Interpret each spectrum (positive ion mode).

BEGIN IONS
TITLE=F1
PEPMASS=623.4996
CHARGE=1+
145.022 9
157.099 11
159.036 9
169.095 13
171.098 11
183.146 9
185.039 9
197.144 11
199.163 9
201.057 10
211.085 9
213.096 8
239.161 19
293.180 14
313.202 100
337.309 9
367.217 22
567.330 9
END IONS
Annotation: Composition C41H67O4+; not identified further. A better scan would help confirm this. Some main peaks are unassigned, so the spectrum may be mixed. Retention 35.7 min.

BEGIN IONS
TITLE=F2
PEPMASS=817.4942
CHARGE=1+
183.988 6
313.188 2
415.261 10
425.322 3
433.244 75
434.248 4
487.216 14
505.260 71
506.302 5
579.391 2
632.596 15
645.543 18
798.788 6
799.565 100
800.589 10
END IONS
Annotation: Best ion formula, uncertain: C44H75NaO10P+. A better scan would help confirm this. Retention 33.9 min.

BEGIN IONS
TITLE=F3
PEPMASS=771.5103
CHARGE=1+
95.085 5 C7H11+
109.101 3
123.116 2
176.991 6 C3H7NaO5P+
184.072 7
195.002 100 C3H9NaO6P+
196.005 13
197.006 14
313.272 3
339.287 2
577.509 5
END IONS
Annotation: Best ion formula, uncertain: C40H77NaO10P+. Class: Glycerophospholipids. Confidence 0.54. Retention 38.8 min.

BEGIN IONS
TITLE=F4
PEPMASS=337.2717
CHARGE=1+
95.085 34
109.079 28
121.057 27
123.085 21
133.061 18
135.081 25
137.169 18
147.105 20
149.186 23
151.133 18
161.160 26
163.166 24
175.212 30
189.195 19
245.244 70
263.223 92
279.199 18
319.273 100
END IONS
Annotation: Best ion formula, uncertain: C21H37O3+. Some main peaks are unassigned, so the spectrum may be mixed. Retention 36.0 min.

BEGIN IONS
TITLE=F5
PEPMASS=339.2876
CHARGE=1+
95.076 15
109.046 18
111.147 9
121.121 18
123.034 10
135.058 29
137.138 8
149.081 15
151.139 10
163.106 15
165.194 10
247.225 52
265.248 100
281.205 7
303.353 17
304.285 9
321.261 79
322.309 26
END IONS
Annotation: Composition C21H39O3+; not identified further. A better scan would help confirm this. Some main peaks are unassigned, so the spectrum may be mixed. Retention 34.2 min.

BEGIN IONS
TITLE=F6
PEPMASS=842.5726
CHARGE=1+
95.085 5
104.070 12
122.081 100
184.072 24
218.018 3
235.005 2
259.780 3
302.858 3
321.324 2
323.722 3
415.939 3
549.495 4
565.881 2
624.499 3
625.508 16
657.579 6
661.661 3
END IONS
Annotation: Fragments with one fitting formula: 122.081 C4H12NO3+, 104.070 C4H10NO2+. Retention 37.5 min.

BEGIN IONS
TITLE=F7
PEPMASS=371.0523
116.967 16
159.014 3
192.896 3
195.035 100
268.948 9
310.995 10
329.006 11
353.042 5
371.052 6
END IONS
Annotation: Likely metal adduct ion. Confidence 0.78. Retention 35.6 min.

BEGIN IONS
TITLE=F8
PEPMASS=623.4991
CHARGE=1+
144.970 8
157.039 8
159.054 9
169.020 10
171.117 10 C13H15+
181.067 8
183.054 10
199.062 8
201.050 9
211.070 11
213.112 8 C11H17O4+
223.103 9
239.123 20
293.180 14
311.193 8
313.235 100 C18H33O4+
367.234 28
623.502 29 C41H67O4+ precursor
END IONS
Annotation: Ion C41H67O4+, likely [M+H-H2O]+ of C41H68O5; structure open. Class: Glycerolipids. A better scan would help confirm this. Confidence 0.90. Retention 36.7 min.

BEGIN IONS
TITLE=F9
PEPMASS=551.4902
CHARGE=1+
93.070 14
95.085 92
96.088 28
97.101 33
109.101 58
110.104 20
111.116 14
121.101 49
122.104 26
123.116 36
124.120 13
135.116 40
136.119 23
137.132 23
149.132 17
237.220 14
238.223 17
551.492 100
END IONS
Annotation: Fragments with one fitting formula: 149.132 C11H17+, 137.132 C10H17+, 135.116 C10H15+, 123.116 C9H15+, 121.101 C9H13+, 111.116 C8H15+, 109.101 C8H13+, 97.101 C7H13+, 95.085 C7H11+, 93.070 C7H9+. Ranked ion formulas (unconfirmed): C37H63N2O+ (score 0.14, explains 66%). Retention 37.3 min.

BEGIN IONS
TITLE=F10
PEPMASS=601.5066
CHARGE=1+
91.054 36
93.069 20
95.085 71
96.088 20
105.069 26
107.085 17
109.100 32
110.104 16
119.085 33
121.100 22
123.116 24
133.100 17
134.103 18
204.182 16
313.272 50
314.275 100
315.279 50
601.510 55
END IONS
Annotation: Fragments with one fitting formula: 133.100 C10H13+, 123.116 C9H15+, 121.100 C9H13+, 119.085 C9H11+, 109.100 C8H13+, 107.085 C8H11+, 105.069 C8H9+, 95.085 C7H11+, 93.069 C7H9+, 91.054 C7H7+. Retention 37.0 min.

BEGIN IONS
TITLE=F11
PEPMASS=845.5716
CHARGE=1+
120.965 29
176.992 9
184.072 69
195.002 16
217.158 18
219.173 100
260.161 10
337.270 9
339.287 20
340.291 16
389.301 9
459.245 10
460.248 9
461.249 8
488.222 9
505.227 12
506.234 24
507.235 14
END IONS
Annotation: Not annotated. Retention 34.8 min.

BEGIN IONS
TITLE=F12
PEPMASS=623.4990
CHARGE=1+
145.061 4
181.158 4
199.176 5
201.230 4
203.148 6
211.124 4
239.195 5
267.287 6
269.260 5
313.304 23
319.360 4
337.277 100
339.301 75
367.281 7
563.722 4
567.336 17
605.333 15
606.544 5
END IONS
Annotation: Best ion formula, uncertain: C41H67O4+. Some main peaks are unassigned, so the spectrum may be mixed. Retention 34.6 min.

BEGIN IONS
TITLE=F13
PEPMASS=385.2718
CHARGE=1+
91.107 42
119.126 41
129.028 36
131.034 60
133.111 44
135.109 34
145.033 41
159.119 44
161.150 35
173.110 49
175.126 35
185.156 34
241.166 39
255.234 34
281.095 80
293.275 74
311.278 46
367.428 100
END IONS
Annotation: Composition C25H37O3+; not identified further. A better scan would help confirm this. Some main peaks are unassigned, so the spectrum may be mixed. Retention 34.4 min.

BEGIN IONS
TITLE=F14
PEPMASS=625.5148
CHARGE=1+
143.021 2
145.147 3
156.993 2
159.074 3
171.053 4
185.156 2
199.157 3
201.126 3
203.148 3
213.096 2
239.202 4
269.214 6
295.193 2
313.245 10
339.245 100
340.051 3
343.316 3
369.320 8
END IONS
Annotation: Composition C41H69O4+; not identified further. A better scan would help confirm this. Some main peaks are unassigned, so the spectrum may be mixed. Retention 38.8 min.

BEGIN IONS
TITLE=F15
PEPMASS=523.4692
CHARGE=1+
95.085 69 C7H11+
97.101 19 C7H13+
109.101 49 C8H13+
111.116 13 C8H15+
123.116 29 C9H15+
125.132 2
137.132 15 C10H17+
151.148 5 C11H19+
165.162 1
193.195 4 C14H25+
211.204 20 C14H27O+
221.225 3
239.236 17 C16H31O+
350.375 2
351.379 2
523.469 100 C33H63O4+ precursor
END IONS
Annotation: Best ion formula, uncertain: C33H63O4+. Retention 36.6 min.

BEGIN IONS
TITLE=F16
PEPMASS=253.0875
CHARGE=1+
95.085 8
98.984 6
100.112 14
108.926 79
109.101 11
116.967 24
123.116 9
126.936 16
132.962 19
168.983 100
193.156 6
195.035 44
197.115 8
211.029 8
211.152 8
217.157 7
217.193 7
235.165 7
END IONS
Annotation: Fragments with one fitting formula: 123.116 C9H15+, 109.101 C8H13+, 95.085 C7H11+. Retention 35.0 min.

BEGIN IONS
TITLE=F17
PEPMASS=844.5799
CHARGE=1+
91.054 19 C7H7+
93.069 16 C7H9+
95.085 14 C7H11+
98.060 16 C5H8NO+
107.084 7
124.999 8 C2H6O4P+
154.062 7 C4H13NO3P+
184.072 100 C5H15NO4P+
196.038 6
242.033 10 C10H11O5P+•
258.835 7
270.075 7 C15H12NO4+
339.284 16
376.259 8 C19H39NO4P+
406.413 7
427.287 7
651.612 7
652.790 8
END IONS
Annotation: Best ion formula, uncertain: C49H83NO8P+. Class: Glycerophospholipids. Confidence 0.76. Retention 36.8 min.

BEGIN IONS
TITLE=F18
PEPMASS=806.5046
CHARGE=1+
183.967 16
241.156 7
370.102 63
371.157 7
588.332 100 C36H46NO6+
589.330 23
621.477 16
665.635 5
701.526 4
788.562 13
789.553 2
END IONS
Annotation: Ion C48H69N3NaO6+, likely [M+Na]+ of C48H69N3O6; structure open. Class: Benzene and substituted derivatives. A better scan would help confirm this. Confidence 0.75. Retention 37.3 min.
Structure candidates for C48H69N3O6 [M+Na]+, most likely first: 0.30 Irganox 3114, CC(C)(C)c1cc(Cn2c(=O)n(Cc3cc(C(C)(C)C)c(O)c(C(C)(C)C)c3)c(=O)n(Cc3cc(C(C)(C)C)c(O)c(C(C)(C)C)c3)c2=O)cc(C(C)(C)C)c1O | 0.70 none of these

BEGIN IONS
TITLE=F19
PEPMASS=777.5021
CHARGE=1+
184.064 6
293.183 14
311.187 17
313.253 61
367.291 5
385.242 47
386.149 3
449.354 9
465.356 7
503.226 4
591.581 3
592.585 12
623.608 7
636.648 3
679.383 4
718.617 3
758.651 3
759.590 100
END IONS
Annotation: Best ion formula, uncertain: C44H74O9P+. Retention 34.4 min.

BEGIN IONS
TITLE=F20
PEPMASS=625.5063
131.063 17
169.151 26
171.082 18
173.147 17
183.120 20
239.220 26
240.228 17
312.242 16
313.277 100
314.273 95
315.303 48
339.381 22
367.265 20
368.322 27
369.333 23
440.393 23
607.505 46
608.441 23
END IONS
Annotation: Best ion formula, uncertain: C41H67O4+. What was isolated is the M+2 isotope of that ion. Retention 35.7 min.

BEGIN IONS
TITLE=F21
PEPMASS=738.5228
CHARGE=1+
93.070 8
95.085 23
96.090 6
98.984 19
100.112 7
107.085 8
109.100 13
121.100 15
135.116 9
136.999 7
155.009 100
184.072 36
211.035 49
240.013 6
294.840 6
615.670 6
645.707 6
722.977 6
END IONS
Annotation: Ranked ion formulas (unconfirmed): C38H77NO10P+ (score 0.75, explains 77%). If right, neutral C38H76NO10P, [M+H]+. If C38H77NO10P+: fragments: 211.035 C6H12O6P+, 184.072 C5H15NO4P+, 155.009 C3H8O5P+, 136.999 C3H6O4P+, 135.116 C10H15+, 121.100 C9H13+, 109.100 C8H13+, 107.085 C8H11+, 100.112 C6H14N+, 98.984 H4O4P+, 95.085 C7H11+, 93.070 C7H9+. Retention 36.7 min.

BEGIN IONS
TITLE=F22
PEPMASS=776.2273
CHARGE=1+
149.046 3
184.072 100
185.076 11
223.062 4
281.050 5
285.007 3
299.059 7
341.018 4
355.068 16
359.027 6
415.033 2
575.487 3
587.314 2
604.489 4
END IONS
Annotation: Likely siloxane background ion. Confidence 0.95. Retention 39.0 min.

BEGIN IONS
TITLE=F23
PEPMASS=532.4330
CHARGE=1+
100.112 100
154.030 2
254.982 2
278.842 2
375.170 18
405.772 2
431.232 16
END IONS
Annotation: Fragments with one fitting formula: 100.112 C6H14N+. Ranked ion formulas (unconfirmed): C33H58NO4+ (score 0.13, explains 34%). Retention 35.7 min.

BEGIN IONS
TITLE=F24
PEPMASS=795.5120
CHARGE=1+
95.085 7 C7H11+
184.072 10
199.147 7 C15H19+
213.162 10 C16H21+
225.162 7 C17H21+
227.178 9 C17H23+
269.225 16 C20H29+
283.241 10 C21H31+
293.224 32 C22H29+
311.235 67 C22H31O+
313.272 100 C19H37O3+
367.260 74
385.272 19 C25H37O3+
457.231 9 C23H38O7P+
459.246 15
623.499 46
641.510 11
795.513 13 C44H76O10P+ precursor
END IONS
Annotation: Ion C44H76O10P+, likely [M+H-H2O]+ of C44H77O11P; structure open. Class: Glycerophospholipids. Confidence 0.96. Retention 37.0 min.

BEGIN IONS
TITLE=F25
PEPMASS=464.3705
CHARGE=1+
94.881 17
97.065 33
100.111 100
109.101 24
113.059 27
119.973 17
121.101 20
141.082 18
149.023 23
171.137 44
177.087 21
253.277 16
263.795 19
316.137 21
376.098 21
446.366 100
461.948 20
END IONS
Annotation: Fragments with one fitting formula: 121.101 C9H13+, 113.059 C6H9O2+, 109.101 C8H13+, 100.111 C6H14N+, 97.065 C6H9O+. Retention 35.5 min.

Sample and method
Source: Mus musculus
Acquired on: LTQ Orbitrap Velos Pro
Study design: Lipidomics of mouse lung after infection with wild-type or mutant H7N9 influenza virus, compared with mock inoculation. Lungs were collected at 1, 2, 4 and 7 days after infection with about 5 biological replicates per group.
Material: lung
Time: 7 days
Method: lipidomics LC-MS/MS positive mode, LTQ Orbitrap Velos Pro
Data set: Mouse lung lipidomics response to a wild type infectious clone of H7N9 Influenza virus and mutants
